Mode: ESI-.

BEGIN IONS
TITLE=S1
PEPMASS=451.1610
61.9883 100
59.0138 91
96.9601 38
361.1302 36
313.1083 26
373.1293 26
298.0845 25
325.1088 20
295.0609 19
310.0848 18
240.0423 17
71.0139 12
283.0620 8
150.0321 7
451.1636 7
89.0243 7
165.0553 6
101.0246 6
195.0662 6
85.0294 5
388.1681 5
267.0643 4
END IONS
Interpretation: The ion is C22H27O10-. Collision energy 27.5.

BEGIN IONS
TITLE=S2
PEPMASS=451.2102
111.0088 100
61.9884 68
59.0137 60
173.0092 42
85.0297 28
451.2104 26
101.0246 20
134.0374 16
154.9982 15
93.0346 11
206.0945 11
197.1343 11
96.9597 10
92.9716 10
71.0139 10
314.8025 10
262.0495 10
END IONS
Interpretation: Small ions: 173.0092 C6H5O6-, 111.0088 C5H3O3-, 59.0137 C2H3O2-. Collision energy 27.5.

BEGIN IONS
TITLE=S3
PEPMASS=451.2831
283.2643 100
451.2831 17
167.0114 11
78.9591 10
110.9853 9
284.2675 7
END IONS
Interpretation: Likely CCCCCCCCCCCCCCCCCC(=O)OCC(O)COP(=O)(O)OC or a close isomer (C22H45O7P, [M-H]-). Collision energy 27.5.
Chance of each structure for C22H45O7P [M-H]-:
CCCCCCCCCCCCCCCCCC(=O)OCC(O)COP(=O)(O)OC, p=0.72
CCCCCCCCCCCCCCCCCC(=O)OC(CO)COP(=O)(O)OC (in silico), p=0.03
something else, p=0.25

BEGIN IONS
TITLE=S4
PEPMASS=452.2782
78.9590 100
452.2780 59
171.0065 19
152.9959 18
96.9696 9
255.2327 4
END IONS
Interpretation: Fragments: 171.0065 C3H8O6P-, 78.9590 O3P-. Likely GPNAE 16:0, CCCCCCCCCCCCCCCC(=O)NCCOP(=O)(O)OCC(O)CO or a close isomer (C21H44NO7P, [M-H]-). Collision energy 27.5.
Chance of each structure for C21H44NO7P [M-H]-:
GPNAE 16:0, CCCCCCCCCCCCCCCC(=O)NCCOP(=O)(O)OCC(O)CO, p=0.79
CCCCCCCCCCCCCCCC(=O)C(CN)OP(=O)(O)OCC(O)CO, p=0.09
something else, p=0.12

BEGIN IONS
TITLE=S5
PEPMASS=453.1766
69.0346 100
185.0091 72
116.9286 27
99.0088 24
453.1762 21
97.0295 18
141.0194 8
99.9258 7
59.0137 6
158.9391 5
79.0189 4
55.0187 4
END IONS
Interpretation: Small ions: 99.0088 C4H3O3-, 97.0295 C5H5O2-, 69.0346 C4H5O-. Candidate ion formulas, none certain: C22H29O10-, score 0.86. If right, neutral C22H30O10, [M-H]-. Collision energy 27.5.

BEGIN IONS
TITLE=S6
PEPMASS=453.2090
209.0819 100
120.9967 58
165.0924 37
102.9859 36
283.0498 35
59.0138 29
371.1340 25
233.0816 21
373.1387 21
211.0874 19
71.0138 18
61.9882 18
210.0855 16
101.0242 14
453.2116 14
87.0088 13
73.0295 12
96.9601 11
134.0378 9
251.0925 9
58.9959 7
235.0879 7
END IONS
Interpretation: Small ions: 165.0924 C10H13O2-, 71.0138 C3H3O2-, 59.0138 C2H3O2-. Collision energy 27.5.

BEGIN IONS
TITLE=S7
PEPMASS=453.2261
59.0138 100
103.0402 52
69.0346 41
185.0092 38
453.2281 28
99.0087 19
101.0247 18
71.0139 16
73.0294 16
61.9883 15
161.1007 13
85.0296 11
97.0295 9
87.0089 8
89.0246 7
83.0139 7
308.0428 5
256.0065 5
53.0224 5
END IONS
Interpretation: Small ions: 103.0402 C4H7O3-, 69.0346 C4H5O-, 59.0138 C2H3O2-. Collision energy 27.5.

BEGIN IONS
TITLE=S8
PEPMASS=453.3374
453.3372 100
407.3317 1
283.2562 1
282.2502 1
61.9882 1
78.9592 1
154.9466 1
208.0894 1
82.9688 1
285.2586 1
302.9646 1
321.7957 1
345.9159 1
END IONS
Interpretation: Losses from the precursor: CH2O2 to 407.3317. Best ion formula, uncertain: C30H45O3-. Collision energy 27.5.

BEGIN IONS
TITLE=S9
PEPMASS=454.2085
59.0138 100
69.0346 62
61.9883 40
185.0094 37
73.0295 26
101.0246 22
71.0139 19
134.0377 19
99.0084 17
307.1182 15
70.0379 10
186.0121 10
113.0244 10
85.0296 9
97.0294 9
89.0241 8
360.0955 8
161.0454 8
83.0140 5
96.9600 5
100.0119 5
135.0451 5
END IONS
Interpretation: Best ion formula, uncertain: C22H32NO9-. Collision energy 27.5.

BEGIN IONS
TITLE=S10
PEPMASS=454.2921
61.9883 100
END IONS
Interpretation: Best ion formula, uncertain: C23H40N3O6-. Collision energy 27.5.

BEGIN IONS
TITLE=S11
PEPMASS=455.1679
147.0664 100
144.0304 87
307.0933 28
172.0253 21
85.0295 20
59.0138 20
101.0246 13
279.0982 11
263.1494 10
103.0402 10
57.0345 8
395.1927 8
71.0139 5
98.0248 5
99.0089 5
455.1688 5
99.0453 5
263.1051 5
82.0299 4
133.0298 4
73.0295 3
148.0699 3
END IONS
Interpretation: Small ions: 172.0253 C6H6NO5-, 147.0664 C6H11O4-, 144.0304 C5H6NO4-. Candidate ion formulas, none certain: C20H27N2O10-, score 0.21. Collision energy 27.5.

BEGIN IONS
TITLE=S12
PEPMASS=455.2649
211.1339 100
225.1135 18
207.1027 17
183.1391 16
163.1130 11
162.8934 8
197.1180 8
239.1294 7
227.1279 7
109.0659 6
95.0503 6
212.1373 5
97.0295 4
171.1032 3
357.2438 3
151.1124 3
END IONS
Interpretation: Best ion formula, uncertain: C24H39O8-. Collision energy 27.5.

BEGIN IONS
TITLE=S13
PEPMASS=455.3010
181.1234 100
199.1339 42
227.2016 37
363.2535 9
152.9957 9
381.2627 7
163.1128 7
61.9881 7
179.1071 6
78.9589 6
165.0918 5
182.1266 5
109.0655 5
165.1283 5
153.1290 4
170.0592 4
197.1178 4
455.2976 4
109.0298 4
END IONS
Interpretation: Fragments: 199.1339 C11H19O3-, 181.1234 C11H17O2-. Best ion formula, uncertain: C25H43O7-. Collision energy 27.5.

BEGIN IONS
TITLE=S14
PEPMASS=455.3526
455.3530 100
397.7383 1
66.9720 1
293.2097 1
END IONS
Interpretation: Best ion formula, uncertain: C30H47O3-. Collision energy 27.5.

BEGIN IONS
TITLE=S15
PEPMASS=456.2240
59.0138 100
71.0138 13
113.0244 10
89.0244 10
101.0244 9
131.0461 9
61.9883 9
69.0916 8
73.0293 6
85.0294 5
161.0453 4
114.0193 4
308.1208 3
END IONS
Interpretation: Fragments: 113.0244 C5H5O3-, 71.0138 C3H3O2-, 59.0138 C2H3O2-. Best ion formula, uncertain: C22H34NO9-. Collision energy 27.5.

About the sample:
Source given for the study: Rostellularia procumbens
Acquired on: Q Exactive
Project: Reference metabolome of Rostellularia procumbens, several tissues, redundant spectra removed
